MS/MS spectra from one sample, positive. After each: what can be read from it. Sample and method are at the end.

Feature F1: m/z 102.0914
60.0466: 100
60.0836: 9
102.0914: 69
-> Ion formula probably C5H12NO+. RT = 1.2 min

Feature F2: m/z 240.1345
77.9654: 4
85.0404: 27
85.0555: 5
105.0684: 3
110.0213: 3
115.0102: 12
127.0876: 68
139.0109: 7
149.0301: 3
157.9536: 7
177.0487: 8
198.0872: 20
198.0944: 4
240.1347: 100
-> Neutral losses: C3H6 to 198.0872. Small ions: 85.0404 C3H5N2O+. No formula scored well. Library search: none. RT = 1.2 min

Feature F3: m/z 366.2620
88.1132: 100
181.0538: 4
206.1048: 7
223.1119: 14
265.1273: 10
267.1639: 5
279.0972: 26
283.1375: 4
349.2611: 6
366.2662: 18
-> Ion formula probably C21H36NO4+. A better scan would help confirm this. RT = 1.2 min

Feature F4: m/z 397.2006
69.0346: 1
83.0488: 1 C5H7O+
91.0555: 2
95.0497: 2 C6H7O+
101.0239: 4 C4H5O3+
105.0714: 3
107.0861: 16 C8H11+
111.0432: 2 C6H7O2+
113.0604: 1
119.0854: 18 C9H11+
129.0544: 3 C6H9O3+
131.0870: 1
133.0650: 14 C9H9O+
133.1011: 3 C10H13+
135.0803: 33 C9H11O+
142.0794: 1
145.1002: 5 C11H13+
149.0955: 4 C10H13O+
156.0932: 1
157.1002: 4 C12H13+
159.1172: 1
161.0968: 3 C11H13O+
171.1169: 4 C13H15+
173.0951: 2 C12H13O+
199.1112: 7 C14H15O+
207.1010: 29 C12H15O3+
217.1230: 3 C14H17O2+
245.1226: 1
263.1282: 27 C15H19O4+
380.3082: 1
397.2022: 100 C24H29O5+ (precursor)
-> Ion formula probably C24H29O5+. RT = 1.2 min.
Ranked candidates for C24H30O6 [M+H-H2O]+: Dimethyldibenzylidene sorbitol, Cc1ccc(C2OC3COC(c4ccc(C)c(C)c4)OC3C(C(O)CO)O2)cc1C 0.10 | Cc1cc(C)cc(C2OC3COC(c4cc(C)cc(C)c4)OC3C(C(O)CO)O2)c1 0.03 | not listed 0.87

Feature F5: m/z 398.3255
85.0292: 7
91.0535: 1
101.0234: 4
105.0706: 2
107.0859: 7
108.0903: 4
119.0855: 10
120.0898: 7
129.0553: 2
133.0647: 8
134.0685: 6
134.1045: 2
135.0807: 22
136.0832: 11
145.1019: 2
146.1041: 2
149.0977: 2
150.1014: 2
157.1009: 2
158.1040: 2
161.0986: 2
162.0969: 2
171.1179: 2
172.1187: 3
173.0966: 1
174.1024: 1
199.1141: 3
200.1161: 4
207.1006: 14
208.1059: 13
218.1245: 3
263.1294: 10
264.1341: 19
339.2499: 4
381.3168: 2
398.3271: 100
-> Ion formula probably C23H44NO4+. RT = 1.2 min

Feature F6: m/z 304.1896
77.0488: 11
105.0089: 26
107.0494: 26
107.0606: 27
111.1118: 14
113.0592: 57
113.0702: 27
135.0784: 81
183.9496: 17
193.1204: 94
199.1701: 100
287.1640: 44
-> Small ions: 113.0702 C5H9N2O+, 107.0494 C7H7O+. No formula scored well. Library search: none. RT = 1.3 min

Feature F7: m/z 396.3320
89.0600: 7 C4H9O2+
89.0667: 6
100.1121: 8
133.0844: 3
133.0982: 3
177.1082: 4
194.0808: 4
229.2182: 4
239.1496: 4 C10H23O6+
273.2465: 13
379.3033: 100 C20H43O6+
396.3344: 39 C20H46NO6+ (precursor)
-> Ion formula probably C20H46NO6+. The call may need more than this one scan. RT = 1.3 min.
Ranked candidates for C20H42O6 [M+NH4]+: 2-[2-[2-[2-(2-decoxyethoxy)ethoxy]ethoxy]ethoxy]ethanol, CCCCCCCCCCOCCOCCOCCOCCOCCO 0.30 | CCCCC(C)CCCCOCCOCCOCCOCCOCCO 0.03 | not listed 0.67

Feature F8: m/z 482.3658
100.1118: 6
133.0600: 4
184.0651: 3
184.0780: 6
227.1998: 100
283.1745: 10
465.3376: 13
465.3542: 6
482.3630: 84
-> Neutral losses: NH3 to 465.3376. Small ions: 100.1118 C6H14N+. Formula candidates: C28H52NO3S+ (62% of fragment height). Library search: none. RT = 1.3 min

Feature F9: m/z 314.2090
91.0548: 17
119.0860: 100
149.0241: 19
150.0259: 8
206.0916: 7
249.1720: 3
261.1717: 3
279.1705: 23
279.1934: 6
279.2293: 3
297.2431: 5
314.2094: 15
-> Neutral losses: H2O + NH3 to 279.1705. Small ions: 119.0860 C9H11+, 91.0548 C7H7+. Commonly read as 91.0548 (benzyl or tropylium), though other structures fit. No formula scored well. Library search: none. RT = 1.3 min

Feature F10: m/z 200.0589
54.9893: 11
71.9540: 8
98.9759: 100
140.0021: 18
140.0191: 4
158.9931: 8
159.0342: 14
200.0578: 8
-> Likely calcium adduct ion: CaC7H14NO3+. RT = 1.4 min

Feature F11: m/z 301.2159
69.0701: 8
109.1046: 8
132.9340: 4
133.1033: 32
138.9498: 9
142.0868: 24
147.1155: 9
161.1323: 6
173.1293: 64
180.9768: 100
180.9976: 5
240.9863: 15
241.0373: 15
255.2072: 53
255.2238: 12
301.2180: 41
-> Ion formula probably C20H29O2+. A better scan would help confirm this. Some main peaks are unassigned, so the spectrum may be mixed. RT = 1.4 min

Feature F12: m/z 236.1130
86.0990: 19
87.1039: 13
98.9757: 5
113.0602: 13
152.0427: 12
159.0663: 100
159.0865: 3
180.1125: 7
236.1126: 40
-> Composition C9H18NO6+; not identified further. A better scan would help confirm this. RT = 1.5 min

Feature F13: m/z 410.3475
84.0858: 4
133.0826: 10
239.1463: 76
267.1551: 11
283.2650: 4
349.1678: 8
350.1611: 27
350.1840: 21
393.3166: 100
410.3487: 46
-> Formula candidates: C25H48NOS+ (43% of fragment height). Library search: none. RT = 1.5 min

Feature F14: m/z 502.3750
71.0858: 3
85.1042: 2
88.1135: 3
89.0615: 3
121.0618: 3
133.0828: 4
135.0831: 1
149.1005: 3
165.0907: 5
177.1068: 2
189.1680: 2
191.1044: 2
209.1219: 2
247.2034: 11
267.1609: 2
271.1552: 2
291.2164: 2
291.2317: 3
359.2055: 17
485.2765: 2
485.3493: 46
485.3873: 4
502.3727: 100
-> Neutral losses: NH3 to 485.3493. Small ions: 71.0858 C5H11+. No formula scored well. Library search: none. RT = 1.5 min

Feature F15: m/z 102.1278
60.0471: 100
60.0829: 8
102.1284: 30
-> Ion formula probably C6H16N+. Some main peaks are unassigned, so the spectrum may be mixed. RT = 1.5 min

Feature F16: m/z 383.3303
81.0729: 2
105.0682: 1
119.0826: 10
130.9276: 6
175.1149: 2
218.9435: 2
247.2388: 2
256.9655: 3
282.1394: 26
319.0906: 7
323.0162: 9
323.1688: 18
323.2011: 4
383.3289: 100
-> Ion formula probably C27H43O+. The call may need more than this one scan. RT = 1.5 min

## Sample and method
Source given for the study: Homo sapiens
Title: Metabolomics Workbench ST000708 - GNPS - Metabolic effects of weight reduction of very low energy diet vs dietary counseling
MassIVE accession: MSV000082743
